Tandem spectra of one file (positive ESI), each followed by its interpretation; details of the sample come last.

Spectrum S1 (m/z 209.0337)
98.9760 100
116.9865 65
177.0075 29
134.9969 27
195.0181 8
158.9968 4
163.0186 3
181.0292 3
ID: Reads as calcium adduct ion (CaC5H13O6+). Retention time: 3.9 min.

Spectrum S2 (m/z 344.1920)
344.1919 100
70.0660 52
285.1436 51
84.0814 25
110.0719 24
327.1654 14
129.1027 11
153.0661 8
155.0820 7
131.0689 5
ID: C17H23N6O2+; most likely C17H22N6O2 as [M+H]+. No structure assigned. What was isolated is the M+1 isotope of that ion. Retention time: 3.9 min.

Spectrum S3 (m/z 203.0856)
155.0819 100 C7H11N2O2+ loss of CH4S
127.0871 14 C6H11N2O+ loss of C2H4OS
171.1133 11 C8H15N2O2+ loss of S
146.9948 9
203.0820 9
189.0054 8
99.0559 6 C4H7N2O+
157.0766 6
86.0972 2
84.0452 2
ID: C8H15N2O2S+; most likely C8H14N2O2S as [M+H]+. No structure assigned. Retention time: 3.9 min.
Structure candidates for C8H14N2O2S [M+H]+, most likely first: 3-methyl-6-(2-methylsulfanylethyl)piperazine-2,5-dione, CSCCC1NC(=O)C(C)NC1=O (in silico): 16%; none of these: 84%

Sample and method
Species: Pseudomonas frederiksbergensis
Mass spectrometer: Q Exactive
Preparation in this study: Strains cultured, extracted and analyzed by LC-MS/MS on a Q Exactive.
Sample metadata: strain: OS210
Title: Tiny Earth JGI strains Batch 1
